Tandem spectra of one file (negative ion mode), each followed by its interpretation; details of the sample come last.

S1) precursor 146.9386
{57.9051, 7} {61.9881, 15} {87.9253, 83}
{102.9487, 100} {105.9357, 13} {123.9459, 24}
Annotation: Likely inorganic or metal-containing ion. (p = 0.80). tR 708 s. Collision energy 57.

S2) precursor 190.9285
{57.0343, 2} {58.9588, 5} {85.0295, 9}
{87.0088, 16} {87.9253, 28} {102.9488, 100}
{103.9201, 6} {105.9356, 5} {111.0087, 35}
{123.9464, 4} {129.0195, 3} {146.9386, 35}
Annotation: Likely inorganic or metal-containing ion. (p = 0.80). tR 708 s. Collision energy 57.

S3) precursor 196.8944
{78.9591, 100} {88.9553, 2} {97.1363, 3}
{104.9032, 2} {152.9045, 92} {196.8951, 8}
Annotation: Likely inorganic or metal-containing ion. This scan alone may not settle the call. (p = 0.78). tR 708 s. Collision energy 57.

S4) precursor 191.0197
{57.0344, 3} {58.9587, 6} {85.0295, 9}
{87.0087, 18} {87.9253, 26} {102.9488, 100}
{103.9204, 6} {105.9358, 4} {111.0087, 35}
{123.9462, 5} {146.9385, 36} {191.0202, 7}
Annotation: The ion is C6H7O7-. Much of the strong signal is not assigned to this ion. The spectrum may be mixed. tR 708 s. Collision energy 57.

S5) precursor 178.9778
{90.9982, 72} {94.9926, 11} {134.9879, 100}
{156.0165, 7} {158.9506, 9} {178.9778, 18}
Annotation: Likely inorganic or metal-containing ion. This scan alone may not settle the call. (p = 0.78). tR 709 s. Collision energy 57.

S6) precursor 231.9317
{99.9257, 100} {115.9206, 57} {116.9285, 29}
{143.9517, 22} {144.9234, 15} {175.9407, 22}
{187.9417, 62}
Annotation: Likely inorganic or metal-containing ion. (p = 0.80). tR 710 s. Collision energy 57.

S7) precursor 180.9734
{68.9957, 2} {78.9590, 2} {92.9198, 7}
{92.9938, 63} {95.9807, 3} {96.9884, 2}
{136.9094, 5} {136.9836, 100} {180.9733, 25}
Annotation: Likely inorganic or metal-containing ion. (p = 0.80). tR 710 s. Collision energy 57.

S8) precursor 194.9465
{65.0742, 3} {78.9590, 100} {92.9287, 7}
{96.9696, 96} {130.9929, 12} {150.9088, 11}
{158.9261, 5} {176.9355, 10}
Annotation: Likely inorganic or metal-containing ion. (p = 0.80). tR 711 s. Collision energy 57.

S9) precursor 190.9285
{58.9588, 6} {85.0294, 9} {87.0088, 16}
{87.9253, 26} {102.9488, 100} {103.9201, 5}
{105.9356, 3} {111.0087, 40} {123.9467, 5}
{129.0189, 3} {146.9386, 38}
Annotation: Likely inorganic or metal-containing ion. (p = 0.80). tR 712 s. Collision energy 57.

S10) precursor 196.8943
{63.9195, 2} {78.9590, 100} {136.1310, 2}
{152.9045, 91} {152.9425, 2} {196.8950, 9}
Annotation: Likely inorganic or metal-containing ion. This scan alone may not settle the call. (p = 0.78). tR 712 s. Collision energy 57.

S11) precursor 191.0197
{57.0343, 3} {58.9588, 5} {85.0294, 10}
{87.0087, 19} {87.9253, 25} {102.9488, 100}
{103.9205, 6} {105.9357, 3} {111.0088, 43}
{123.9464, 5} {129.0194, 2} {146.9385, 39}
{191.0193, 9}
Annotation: The ion is C6H7O7-. Much of the strong signal is not assigned to this ion. The spectrum may be mixed. tR 713 s. Collision energy 57.

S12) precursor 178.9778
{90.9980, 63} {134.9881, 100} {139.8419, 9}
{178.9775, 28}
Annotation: Likely inorganic or metal-containing ion. This scan alone may not settle the call. (p = 0.78). tR 714 s. Collision energy 57.

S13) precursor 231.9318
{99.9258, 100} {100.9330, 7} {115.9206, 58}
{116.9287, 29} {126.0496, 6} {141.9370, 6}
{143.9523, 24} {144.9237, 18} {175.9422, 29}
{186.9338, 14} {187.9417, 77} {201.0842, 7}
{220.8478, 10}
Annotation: Likely inorganic or metal-containing ion. (p = 0.80). tR 714 s. Collision energy 57.

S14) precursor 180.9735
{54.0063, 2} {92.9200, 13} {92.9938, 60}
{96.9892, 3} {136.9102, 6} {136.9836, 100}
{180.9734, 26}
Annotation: Likely inorganic or metal-containing ion. (p = 0.80). tR 715 s. Collision energy 57.

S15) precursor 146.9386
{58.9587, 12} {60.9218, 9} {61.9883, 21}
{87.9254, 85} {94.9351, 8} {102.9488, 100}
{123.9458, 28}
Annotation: Likely inorganic or metal-containing ion. (p = 0.80). tR 716 s. Collision energy 57.

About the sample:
Source: Homo sapiens
MS platform: Thermo Q Exactive HF hybrid Orbitrap
Sample metadata: strain: A549; material: A549 cells; treatment: mock infection (DMEM only); time: 4 days; genotype: Human
Data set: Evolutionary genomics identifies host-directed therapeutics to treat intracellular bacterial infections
